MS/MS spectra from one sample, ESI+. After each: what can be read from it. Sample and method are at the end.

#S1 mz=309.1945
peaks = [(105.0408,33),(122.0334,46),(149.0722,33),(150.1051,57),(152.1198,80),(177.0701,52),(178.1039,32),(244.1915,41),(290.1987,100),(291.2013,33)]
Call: No formula scored well. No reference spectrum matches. RT 235 s.

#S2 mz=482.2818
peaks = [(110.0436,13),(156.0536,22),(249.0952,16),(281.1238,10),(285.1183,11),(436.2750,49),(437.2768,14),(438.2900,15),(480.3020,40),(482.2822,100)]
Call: Losses from the precursor: CO2 to 438.2900, CH2O2 to 436.2750. No formula scored well. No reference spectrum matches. RT 198 s.

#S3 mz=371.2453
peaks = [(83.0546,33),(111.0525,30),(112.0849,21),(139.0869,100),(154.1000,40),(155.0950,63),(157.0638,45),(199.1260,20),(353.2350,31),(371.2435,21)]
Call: Losses from the precursor: H2O to 353.2350. Fragments with one fitting formula: 139.0869 C7H11N2O+. No formula scored well. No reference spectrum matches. RT 229 s.

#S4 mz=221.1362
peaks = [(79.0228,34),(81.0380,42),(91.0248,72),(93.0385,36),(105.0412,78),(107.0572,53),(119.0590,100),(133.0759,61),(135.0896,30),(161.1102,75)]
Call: No formula scored well. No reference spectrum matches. RT 217 s.

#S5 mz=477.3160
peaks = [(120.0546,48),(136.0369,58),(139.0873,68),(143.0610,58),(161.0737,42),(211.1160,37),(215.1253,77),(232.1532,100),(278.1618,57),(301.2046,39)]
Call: Fragments with one fitting formula: 139.0873 C7H11N2O+. No formula scored well. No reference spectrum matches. RT 232 s.

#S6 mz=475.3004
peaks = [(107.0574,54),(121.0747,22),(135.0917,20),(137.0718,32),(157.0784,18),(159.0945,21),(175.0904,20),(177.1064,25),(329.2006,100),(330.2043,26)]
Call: Fragments with one fitting formula: 135.0917 C8H11N2+. No formula scored well. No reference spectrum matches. RT 202 s.

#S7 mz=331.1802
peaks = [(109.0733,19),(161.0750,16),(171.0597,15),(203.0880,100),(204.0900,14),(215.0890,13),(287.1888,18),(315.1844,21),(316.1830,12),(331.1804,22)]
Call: Losses from the precursor: CO2 to 287.1888. Tentative formulas, best first: C14H27N4O3S+ (score 0.12, explains 54%). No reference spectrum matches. RT 239 s.

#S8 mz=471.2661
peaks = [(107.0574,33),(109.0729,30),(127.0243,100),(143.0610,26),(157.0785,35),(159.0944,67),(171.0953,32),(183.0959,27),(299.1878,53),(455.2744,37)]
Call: No formula scored well. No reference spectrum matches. RT 243 s.

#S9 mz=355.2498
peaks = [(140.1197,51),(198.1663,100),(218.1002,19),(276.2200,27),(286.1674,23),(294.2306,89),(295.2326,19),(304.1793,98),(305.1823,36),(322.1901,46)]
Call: No formula scored well. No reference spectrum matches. RT 221 s.

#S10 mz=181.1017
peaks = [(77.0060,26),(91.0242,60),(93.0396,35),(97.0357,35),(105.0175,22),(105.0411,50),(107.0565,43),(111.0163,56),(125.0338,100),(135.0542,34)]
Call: No formula scored well. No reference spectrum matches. RT 239 s.

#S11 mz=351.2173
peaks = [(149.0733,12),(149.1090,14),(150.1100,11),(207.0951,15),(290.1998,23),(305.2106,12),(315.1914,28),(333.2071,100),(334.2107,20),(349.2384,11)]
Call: The ion is C20H31O5+. RT 228 s.

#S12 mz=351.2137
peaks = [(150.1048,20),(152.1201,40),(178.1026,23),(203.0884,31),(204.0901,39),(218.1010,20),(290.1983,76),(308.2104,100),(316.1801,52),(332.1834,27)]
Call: No formula scored well. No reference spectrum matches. RT 238 s.

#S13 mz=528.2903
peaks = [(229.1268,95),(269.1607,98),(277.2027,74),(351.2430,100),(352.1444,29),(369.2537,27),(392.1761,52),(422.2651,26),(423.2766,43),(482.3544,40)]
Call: Tentative formulas, best first: C29H42N3O4S+ (score 0.11, explains 83%). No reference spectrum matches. RT 202 s.

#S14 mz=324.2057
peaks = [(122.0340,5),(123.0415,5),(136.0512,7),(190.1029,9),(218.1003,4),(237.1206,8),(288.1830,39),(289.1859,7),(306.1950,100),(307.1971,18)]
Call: Losses from the precursor: H2O to 306.1950, 2 H2O to 288.1830. No formula scored well. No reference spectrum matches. RT 207 s.

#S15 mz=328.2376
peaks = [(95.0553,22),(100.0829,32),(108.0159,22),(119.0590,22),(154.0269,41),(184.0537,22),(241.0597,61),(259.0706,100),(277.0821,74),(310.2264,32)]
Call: Losses from the precursor: H2O to 310.2264. No formula scored well. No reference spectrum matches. RT 204 s.

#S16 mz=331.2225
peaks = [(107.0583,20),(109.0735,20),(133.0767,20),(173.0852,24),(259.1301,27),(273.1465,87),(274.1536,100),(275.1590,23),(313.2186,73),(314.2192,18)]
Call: No formula scored well. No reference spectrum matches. RT 244 s.

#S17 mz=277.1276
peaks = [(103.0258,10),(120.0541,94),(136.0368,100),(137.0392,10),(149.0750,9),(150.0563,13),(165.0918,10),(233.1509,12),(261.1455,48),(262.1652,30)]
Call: Fragments with one fitting formula: 165.0918 C10H13O2+. No formula scored well. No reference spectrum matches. RT 189 s.

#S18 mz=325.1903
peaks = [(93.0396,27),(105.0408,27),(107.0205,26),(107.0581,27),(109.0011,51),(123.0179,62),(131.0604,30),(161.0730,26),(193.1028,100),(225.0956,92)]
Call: Fragments with one fitting formula: 131.0604 C8H7N2+. No formula scored well. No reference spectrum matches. RT 234 s.

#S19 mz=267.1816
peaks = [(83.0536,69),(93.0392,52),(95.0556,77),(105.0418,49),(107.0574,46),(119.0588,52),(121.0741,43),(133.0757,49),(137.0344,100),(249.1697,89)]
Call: Losses from the precursor: H2O to 249.1697. Fragments with one fitting formula: 133.0757 C8H9N2+. No formula scored well. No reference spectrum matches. RT 224 s.

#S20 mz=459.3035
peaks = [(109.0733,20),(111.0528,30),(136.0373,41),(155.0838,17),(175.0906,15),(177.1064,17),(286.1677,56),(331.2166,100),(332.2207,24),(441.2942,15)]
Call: No formula scored well. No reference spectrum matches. RT 242 s.

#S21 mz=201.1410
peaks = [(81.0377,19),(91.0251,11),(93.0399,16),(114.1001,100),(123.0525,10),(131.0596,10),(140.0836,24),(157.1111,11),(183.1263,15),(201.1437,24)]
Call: No formula scored well. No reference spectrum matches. RT 210 s.

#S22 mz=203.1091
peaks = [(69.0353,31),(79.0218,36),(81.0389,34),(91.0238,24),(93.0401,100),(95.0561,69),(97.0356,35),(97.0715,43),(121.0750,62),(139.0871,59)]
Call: No formula scored well. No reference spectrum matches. RT 204 s.

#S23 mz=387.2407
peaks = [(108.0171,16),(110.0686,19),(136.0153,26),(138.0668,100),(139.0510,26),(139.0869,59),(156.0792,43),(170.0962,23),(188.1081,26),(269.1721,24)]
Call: Fragments with one fitting formula: 170.0962 C12H12N+, 139.0869 C7H11N2O+. No formula scored well. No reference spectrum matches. RT 191 s.

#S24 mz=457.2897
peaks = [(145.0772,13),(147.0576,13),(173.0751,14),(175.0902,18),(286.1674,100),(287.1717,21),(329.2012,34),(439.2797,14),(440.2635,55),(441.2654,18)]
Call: Losses from the precursor: NH3 to 440.2635, H2O to 439.2797. No formula scored well. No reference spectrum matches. RT 231 s.

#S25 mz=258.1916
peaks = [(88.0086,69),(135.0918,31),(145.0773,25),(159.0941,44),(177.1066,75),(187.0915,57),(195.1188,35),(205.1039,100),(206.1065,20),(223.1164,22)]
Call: No formula scored well. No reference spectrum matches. RT 197 s.

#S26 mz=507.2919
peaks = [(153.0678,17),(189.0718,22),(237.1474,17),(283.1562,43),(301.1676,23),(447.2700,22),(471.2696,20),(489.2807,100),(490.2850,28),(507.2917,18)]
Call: Losses from the precursor: H2O to 489.2807, 2 H2O to 471.2696, C2H4O2 to 447.2700. No formula scored well. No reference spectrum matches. RT 213 s.

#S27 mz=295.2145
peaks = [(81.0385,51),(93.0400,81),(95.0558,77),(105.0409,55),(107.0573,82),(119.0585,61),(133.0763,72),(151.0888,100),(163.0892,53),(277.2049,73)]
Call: Fragments with one fitting formula: 133.0763 C8H9N2+. No formula scored well. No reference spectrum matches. RT 231 s.

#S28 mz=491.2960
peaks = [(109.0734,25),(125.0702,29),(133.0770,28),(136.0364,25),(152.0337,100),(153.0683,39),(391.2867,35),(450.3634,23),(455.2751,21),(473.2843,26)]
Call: Losses from the precursor: H2O to 473.2843, 2 H2O to 455.2751. No formula scored well. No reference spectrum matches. RT 222 s.

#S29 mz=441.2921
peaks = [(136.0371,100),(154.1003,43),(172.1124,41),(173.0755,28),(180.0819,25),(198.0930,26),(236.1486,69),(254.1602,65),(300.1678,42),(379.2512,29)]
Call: Fragments with one fitting formula: 172.1124 C12H14N+. No formula scored well. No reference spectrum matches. RT 243 s.

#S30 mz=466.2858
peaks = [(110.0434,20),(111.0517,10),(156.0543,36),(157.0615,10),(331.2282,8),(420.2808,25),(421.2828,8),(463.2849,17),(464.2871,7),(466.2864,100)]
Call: Losses from the precursor: CH2O2 to 420.2808. No formula scored well. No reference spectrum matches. RT 196 s.

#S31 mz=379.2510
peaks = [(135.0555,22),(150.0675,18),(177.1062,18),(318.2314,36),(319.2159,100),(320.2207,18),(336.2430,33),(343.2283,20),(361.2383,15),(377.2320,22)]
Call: Losses from the precursor: H2O to 361.2383, 2 H2O to 343.2283, HNCO to 336.2430. No formula scored well. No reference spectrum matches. RT 245 s.

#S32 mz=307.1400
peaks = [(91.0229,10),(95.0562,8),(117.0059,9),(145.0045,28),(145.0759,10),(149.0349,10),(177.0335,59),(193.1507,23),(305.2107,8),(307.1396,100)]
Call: Fragments with one fitting formula: 145.0759 C9H9N2+. No formula scored well. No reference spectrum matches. RT 226 s.

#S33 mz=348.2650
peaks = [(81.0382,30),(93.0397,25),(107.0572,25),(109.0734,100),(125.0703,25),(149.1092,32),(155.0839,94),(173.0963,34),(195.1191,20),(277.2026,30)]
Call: No formula scored well. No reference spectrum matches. RT 230 s.

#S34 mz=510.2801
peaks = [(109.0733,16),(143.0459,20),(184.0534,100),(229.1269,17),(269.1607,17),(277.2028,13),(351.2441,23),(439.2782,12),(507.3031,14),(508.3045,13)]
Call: No formula scored well. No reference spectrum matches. RT 233 s.

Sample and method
Organism: Agaricus thiersii
MS platform: impact HD
Extract: methanol
Material: mushroom fruiting body tissue
Setting: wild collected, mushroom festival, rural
Title: Mount Pisgah Mushrooms 2019 Samples
Tags: Mushrooms, Mount Pisgah
Accession: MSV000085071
